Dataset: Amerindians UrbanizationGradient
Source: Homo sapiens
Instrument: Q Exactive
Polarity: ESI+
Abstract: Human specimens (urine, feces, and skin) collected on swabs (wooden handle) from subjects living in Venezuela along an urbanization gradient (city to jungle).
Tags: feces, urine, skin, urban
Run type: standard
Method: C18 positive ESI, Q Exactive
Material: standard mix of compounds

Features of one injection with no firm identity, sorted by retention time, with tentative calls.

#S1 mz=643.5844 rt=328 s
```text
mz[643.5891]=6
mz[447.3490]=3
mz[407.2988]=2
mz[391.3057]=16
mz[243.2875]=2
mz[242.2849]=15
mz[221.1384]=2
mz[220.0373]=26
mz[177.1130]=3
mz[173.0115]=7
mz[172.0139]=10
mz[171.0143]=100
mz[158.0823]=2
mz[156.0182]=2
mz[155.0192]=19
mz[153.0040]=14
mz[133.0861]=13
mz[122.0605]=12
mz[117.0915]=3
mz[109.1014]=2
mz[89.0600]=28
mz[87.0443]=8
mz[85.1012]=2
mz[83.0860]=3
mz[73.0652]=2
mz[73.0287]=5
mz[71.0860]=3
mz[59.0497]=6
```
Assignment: By mass alone: 122.0605 C7H8NO+, 89.0600 C4H9O2+, 87.0443 C4H7O2+, 59.0497 C3H7O+. Possible markers: 89.0600 (polyethylene glycol unit).

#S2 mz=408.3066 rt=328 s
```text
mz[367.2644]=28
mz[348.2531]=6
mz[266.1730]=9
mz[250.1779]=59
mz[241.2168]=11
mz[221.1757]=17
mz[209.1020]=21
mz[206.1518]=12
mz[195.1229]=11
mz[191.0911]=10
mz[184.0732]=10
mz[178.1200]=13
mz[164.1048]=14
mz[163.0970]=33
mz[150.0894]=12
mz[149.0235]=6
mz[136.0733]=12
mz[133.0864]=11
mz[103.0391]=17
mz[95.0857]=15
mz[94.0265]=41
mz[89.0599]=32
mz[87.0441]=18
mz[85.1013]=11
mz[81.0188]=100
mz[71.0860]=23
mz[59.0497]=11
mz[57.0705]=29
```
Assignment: By mass alone: 133.0864 C6H13O3+, 103.0391 C4H7O3+, 95.0857 C7H11+, 89.0599 C4H9O2+, 87.0441 C4H7O2+, 85.1013 C6H13+, 71.0860 C5H11+, 59.0497 C3H7O+, 57.0705 C4H9+. Possible markers: 89.0599 (polyethylene glycol unit).

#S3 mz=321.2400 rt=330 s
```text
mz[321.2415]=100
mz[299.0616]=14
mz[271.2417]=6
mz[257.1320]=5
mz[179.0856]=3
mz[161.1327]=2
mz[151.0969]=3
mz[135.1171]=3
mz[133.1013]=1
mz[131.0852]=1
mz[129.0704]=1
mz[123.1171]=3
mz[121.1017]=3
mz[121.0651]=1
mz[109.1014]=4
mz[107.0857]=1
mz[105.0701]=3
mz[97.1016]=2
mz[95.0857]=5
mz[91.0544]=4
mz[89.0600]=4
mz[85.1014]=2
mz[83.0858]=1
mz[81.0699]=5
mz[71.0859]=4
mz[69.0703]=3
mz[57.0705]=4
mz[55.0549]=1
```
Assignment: Ion C18H34NaO3+, likely [M+Na]+ of C18H34O3; structure open. Likely class: Fatty Acyls. This ion alone may not settle the call.
Peak assignments: 55.0549 C4H7+ | 57.0705 C4H9+ | 69.0703 C5H9+ | 71.0859 C5H11+ | 81.0699 C6H9+ | 83.0858 C6H11+ | 85.1014 C6H13+ | 91.0544 C7H7+ | 95.0857 C7H11+ | 97.1016 C7H13+ | 105.0701 C8H9+ | 107.0857 C8H11+ | 109.1014 C8H13+ | 121.0651 C8H9O+ | 121.1017 C9H13+ | 123.1171 C9H15+ | 131.0852 C10H11+ | 133.1013 C10H13+ | 135.1171 C10H15+ | 161.1327 C12H17+ | 321.2415 C18H34NaO3+ (precursor)

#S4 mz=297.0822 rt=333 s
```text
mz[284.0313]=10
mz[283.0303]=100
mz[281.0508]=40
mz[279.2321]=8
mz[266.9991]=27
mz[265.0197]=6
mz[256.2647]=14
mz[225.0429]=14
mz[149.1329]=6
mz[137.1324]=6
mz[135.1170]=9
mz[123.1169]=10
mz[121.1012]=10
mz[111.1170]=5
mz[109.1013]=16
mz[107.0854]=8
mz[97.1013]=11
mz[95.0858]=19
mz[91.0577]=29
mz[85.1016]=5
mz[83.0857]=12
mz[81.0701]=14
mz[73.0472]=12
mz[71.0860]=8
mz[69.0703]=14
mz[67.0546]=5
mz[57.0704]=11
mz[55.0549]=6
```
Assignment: Likely metal adduct ion.

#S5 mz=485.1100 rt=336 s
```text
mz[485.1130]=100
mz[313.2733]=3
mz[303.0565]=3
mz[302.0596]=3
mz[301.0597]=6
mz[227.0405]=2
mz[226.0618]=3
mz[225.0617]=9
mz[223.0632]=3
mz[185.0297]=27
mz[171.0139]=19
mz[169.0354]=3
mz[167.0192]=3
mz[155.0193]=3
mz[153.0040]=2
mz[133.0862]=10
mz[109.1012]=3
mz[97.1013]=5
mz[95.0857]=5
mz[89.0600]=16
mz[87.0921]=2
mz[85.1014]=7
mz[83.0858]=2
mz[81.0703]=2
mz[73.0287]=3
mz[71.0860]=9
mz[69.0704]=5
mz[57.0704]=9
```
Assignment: Best ion formula, uncertain: C23H21F3N2NaO3S+. This ion alone may not settle the call.
Peak assignments: 57.0704 C4H9+ | 69.0704 C5H9+ | 71.0860 C5H11+ | 73.0287 C3H5O2+ | 81.0703 C6H9+ | 83.0858 C6H11+ | 85.1014 C6H13+ | 87.0921 C4H11N2+ | 95.0857 C7H11+ | 97.1013 C7H13+ | 109.1012 C8H13+ | 171.0139 C5H3F3N2Na+ | 185.0297 C6H5F3N2Na+ | 225.0617 C9H9F3N2Na+ | 226.0618 C15H9NNa+ | 485.1130 C23H21F3N2NaO3S+ (precursor)

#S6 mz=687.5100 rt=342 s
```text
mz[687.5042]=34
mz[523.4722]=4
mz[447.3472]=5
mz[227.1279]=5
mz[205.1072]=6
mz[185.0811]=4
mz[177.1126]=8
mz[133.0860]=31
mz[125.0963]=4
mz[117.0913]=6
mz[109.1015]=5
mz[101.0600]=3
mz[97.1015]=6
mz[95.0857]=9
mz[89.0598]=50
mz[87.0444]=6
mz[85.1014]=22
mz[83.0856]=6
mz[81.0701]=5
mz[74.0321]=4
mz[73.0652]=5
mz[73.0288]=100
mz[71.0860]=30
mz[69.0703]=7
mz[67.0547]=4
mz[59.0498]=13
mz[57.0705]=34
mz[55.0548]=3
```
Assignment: Best ion formula, uncertain: C34H72NO12+. The selected precursor is its M+1 isotope peak.

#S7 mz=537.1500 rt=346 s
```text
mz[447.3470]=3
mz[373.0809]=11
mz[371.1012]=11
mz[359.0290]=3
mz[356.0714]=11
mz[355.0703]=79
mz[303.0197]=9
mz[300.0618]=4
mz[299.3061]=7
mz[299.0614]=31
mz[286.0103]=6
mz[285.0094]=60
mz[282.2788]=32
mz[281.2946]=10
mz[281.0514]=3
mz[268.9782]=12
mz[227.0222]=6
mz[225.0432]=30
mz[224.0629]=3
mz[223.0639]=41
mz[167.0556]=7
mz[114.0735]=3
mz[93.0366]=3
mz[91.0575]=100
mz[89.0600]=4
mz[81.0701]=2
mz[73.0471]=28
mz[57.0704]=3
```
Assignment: Likely siloxane background ion.

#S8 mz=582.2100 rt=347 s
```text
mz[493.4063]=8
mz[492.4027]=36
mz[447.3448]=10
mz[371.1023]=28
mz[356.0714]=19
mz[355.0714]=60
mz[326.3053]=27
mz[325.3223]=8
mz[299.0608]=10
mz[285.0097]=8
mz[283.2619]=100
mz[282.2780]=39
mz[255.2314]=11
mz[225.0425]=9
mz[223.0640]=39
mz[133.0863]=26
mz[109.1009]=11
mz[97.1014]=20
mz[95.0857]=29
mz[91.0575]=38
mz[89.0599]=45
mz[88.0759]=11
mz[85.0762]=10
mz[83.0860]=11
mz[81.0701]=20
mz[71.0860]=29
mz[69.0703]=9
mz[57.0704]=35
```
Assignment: By mass alone: 133.0863 C6H13O3+, 109.1009 C8H13+, 97.1014 C7H13+, 95.0857 C7H11+, 89.0599 C4H9O2+, 88.0759 C4H10NO+, 85.0762 C4H9N2+, 83.0860 C6H11+, 81.0701 C6H9+, 71.0860 C5H11+, 69.0703 C5H9+, 57.0704 C4H9+. Possible markers: 133.0863 (polyethylene glycol unit), 89.0599 (polyethylene glycol unit).

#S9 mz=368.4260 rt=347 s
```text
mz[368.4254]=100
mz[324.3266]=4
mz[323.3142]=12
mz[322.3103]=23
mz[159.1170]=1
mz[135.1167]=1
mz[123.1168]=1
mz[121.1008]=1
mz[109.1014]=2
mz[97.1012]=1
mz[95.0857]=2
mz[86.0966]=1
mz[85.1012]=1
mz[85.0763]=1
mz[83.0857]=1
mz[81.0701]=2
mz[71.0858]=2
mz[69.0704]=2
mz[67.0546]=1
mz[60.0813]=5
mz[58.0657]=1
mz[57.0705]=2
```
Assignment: Best ion formula, uncertain: C25H54N+. The call may need more than this one scan.

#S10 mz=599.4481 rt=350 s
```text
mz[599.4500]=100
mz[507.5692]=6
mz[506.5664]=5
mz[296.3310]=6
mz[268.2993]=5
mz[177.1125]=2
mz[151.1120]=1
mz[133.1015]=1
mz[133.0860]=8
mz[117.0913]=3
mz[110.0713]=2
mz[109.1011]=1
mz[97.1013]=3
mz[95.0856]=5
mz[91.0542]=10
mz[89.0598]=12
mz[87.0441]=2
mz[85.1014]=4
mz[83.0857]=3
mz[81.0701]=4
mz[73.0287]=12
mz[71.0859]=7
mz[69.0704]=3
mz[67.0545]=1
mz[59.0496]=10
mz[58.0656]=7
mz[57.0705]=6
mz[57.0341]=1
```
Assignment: Tentatively CCCCCCCCC=CCCCCCCCCOCCOCCOCCOCCOCCOCCOCCO or a related isomer (C32H64O8, [M+Na]+). Likely class: Organooxygen compounds. This ion alone may not settle the call.
Peak assignments: 57.0341 C3H5O+ | 57.0705 C4H9+ | 59.0496 C3H7O+ | 67.0545 C5H7+ | 69.0704 C5H9+ | 71.0859 C5H11+ | 73.0287 C3H5O2+ | 81.0701 C6H9+ | 83.0857 C6H11+ | 85.1014 C6H13+ | 87.0441 C4H7O2+ | 91.0542 C7H7+ | 95.0856 C7H11+ | 97.1013 C7H13+ | 109.1011 C8H13+ | 117.0913 C6H13O2+ | 133.1015 C10H13+ | 151.1120 C10H15O+ | 599.4500 C32H64NaO8+ (precursor)

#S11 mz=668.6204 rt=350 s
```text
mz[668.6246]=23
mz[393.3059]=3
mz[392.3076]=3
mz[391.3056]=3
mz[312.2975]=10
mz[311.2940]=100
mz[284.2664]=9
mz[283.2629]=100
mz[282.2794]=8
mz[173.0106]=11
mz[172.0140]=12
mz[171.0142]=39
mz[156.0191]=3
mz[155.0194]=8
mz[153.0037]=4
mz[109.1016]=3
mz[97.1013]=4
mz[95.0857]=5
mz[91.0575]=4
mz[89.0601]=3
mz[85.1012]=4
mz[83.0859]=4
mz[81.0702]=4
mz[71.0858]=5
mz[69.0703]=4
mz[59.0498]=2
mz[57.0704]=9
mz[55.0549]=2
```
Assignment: Best ion formula, uncertain: C41H82NO5+.
Peak assignments: 57.0704 C4H9+ | 71.0858 C5H11+ | 81.0702 C6H9+ | 95.0857 C7H11+ | 282.2794 C18H36NO+ | 283.2629 C18H35O2+ | 311.2940 C20H39O2+ | 668.6246 C41H82NO5+ (precursor)

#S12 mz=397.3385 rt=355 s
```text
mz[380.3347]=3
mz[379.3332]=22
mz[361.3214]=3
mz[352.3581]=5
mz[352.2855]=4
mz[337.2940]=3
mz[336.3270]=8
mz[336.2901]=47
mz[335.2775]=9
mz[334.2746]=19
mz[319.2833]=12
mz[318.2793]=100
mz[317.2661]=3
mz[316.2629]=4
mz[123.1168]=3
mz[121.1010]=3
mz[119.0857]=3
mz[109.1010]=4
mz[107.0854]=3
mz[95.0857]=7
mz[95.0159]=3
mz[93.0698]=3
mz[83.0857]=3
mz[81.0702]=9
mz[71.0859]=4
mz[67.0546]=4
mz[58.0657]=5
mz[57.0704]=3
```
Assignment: By mass alone: 95.0857 C7H11+, 81.0702 C6H9+, 58.0657 C3H8N+.

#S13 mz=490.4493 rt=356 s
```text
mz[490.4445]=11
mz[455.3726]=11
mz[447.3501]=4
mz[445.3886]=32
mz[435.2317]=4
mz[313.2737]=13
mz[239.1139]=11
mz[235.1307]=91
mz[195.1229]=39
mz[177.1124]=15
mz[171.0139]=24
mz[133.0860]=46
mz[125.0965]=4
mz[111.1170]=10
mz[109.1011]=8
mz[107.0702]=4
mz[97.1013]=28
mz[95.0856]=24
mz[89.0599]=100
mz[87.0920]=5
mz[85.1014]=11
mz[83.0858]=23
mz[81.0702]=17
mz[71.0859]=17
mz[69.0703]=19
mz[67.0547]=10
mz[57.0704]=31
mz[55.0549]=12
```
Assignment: By mass alone: 111.1170 C8H15+, 109.1011 C8H13+, 97.1013 C7H13+, 95.0856 C7H11+, 89.0599 C4H9O2+, 85.1014 C6H13+, 83.0858 C6H11+, 81.0702 C6H9+, 71.0859 C5H11+, 69.0703 C5H9+, 67.0547 C5H7+, 57.0704 C4H9+, 55.0549 C4H7+. Possible markers: 89.0599 (polyethylene glycol unit).

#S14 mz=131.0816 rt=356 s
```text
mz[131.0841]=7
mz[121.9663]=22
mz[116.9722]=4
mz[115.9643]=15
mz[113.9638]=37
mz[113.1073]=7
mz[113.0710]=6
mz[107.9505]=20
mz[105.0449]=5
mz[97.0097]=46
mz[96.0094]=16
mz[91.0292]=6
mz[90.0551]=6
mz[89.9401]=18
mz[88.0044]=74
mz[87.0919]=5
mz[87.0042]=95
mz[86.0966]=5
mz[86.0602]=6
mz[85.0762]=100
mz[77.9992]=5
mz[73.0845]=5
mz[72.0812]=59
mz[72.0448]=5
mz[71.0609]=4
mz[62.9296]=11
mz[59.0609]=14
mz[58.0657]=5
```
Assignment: Best ion formula, uncertain: C5H11N2O2+. Much of the strong signal is not assigned to this ion.

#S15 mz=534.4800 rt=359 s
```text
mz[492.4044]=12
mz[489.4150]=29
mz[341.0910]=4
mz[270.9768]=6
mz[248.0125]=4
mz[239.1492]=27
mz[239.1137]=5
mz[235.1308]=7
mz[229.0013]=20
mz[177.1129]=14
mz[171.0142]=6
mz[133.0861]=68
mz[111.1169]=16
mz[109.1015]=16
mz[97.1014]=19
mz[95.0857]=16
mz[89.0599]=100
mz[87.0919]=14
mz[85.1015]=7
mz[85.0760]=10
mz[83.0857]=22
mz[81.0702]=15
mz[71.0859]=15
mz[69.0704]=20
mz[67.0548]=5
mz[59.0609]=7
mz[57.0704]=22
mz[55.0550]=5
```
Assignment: By mass alone: 111.1169 C8H15+, 109.1015 C8H13+, 97.1014 C7H13+, 95.0857 C7H11+, 89.0599 C4H9O2+, 87.0919 C4H11N2+, 85.1015 C6H13+, 85.0760 C4H9N2+, 83.0857 C6H11+, 81.0702 C6H9+, 71.0859 C5H11+, 69.0704 C5H9+, 67.0548 C5H7+, 59.0609 C2H7N2+, 57.0704 C4H9+, 55.0550 C4H7+. Possible markers: 89.0599 (polyethylene glycol unit).

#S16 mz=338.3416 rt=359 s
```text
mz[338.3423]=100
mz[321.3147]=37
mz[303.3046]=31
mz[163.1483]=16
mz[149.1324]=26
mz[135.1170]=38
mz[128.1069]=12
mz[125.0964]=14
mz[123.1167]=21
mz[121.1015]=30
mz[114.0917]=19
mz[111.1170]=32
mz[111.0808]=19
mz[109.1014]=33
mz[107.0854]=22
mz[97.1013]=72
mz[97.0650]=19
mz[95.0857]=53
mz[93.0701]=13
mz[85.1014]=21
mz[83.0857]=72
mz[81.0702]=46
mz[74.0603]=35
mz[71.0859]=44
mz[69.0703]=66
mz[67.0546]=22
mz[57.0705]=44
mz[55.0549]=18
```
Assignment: Ion C22H44NO+, likely [M+H]+ of C22H43NO; structure open. Likely class: Fatty Acyls.
Peak assignments: 55.0549 C4H7+ | 57.0705 C4H9+ | 67.0546 C5H7+ | 69.0703 C5H9+ | 71.0859 C5H11+ | 74.0603 C3H8NO+ | 81.0702 C6H9+ | 83.0857 C6H11+ | 85.1014 C6H13+ | 93.0701 C7H9+ | 95.0857 C7H11+ | 97.0650 C6H9O+ | 97.1013 C7H13+ | 107.0854 C8H11+ | 109.1014 C8H13+ | 111.0808 C7H11O+ | 111.1170 C8H15+ | 114.0917 C6H12NO+ | 121.1015 C9H13+ | 123.1167 C9H15+ | 125.0964 C8H13O+ | 128.1069 C7H14NO+ | 135.1170 C10H15+ | 149.1324 C11H17+ | 163.1483 C12H19+ | 303.3046 C22H39+ (loss of H2O + NH3) | 321.3147 C22H41O+ (loss of NH3) | 338.3423 C22H44NO+ (precursor)

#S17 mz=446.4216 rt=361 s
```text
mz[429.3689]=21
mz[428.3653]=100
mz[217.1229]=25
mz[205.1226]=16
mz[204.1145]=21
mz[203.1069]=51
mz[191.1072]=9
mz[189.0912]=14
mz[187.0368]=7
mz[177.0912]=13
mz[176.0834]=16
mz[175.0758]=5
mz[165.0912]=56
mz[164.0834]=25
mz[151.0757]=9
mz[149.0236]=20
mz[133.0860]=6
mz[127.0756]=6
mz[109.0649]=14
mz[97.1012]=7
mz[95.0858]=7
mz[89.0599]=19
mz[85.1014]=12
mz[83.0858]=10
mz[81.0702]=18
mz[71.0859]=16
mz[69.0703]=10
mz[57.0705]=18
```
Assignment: By mass alone: 97.1012 C7H13+, 95.0858 C7H11+, 89.0599 C4H9O2+, 85.1014 C6H13+, 83.0858 C6H11+, 81.0702 C6H9+, 71.0859 C5H11+, 69.0703 C5H9+, 57.0705 C4H9+. Possible markers: 89.0599 (polyethylene glycol unit).

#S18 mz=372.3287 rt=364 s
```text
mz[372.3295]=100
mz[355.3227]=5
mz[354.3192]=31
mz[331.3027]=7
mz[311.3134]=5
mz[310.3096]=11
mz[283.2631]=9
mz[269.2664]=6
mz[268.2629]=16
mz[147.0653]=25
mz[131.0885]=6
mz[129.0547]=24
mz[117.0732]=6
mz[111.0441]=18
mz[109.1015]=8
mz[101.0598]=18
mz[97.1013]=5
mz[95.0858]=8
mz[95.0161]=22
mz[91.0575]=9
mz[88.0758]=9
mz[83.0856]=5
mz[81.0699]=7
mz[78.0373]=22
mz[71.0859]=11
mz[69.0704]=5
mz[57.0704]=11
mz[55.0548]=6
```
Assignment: Precursor loses H2O to 354.3192. By mass alone: 109.1015 C8H13+, 97.1013 C7H13+, 95.0858 C7H11+, 88.0758 C4H10NO+, 83.0856 C6H11+, 81.0699 C6H9+, 71.0859 C5H11+, 69.0704 C5H9+, 57.0704 C4H9+, 55.0548 C4H7+.

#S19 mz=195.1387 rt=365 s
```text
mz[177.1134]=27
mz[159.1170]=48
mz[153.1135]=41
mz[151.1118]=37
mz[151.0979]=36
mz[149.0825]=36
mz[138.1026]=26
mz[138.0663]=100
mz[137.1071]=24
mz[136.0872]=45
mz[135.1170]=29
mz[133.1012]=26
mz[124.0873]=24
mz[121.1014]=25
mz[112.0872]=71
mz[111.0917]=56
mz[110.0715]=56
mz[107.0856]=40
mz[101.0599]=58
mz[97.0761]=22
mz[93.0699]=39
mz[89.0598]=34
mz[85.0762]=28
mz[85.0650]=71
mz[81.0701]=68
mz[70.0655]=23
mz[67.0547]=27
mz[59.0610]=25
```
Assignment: Precursor loses 2 H2O to 159.1170, C2H4O2 to 135.1170. By mass alone: 135.1170 C10H15+, 133.1012 C10H13+, 121.1014 C9H13+, 107.0856 C8H11+, 93.0699 C7H9+, 89.0598 C4H9O2+, 81.0701 C6H9+, 67.0547 C5H7+, 59.0610 C2H7N2+. Possible markers: 89.0598 (polyethylene glycol unit).
